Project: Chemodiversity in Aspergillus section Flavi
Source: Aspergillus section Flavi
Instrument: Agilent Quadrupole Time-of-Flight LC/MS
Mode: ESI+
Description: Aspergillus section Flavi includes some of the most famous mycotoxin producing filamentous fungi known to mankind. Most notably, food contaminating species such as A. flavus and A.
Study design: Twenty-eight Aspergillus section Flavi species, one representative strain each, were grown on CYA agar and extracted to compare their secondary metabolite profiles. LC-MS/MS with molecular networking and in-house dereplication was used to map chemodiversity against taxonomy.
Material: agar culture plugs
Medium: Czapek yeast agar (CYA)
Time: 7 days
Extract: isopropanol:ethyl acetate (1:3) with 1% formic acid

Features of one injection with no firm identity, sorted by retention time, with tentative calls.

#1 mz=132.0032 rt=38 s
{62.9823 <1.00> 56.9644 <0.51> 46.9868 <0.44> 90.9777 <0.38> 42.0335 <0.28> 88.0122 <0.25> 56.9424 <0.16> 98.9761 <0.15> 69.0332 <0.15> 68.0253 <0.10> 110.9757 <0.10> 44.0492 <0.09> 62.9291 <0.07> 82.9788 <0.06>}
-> Likely inorganic or metal-containing ion.

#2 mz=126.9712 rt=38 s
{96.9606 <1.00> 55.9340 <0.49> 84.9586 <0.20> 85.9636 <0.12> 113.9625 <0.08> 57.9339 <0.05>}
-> Likely inorganic or metal-containing ion.

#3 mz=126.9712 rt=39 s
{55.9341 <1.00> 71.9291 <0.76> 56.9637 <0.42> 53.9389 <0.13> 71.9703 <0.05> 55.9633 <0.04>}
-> Best ion formula, uncertain: C3H5Cl2O+. A better scan would help confirm this. Some main peaks are unassigned, so the spectrum may be mixed.
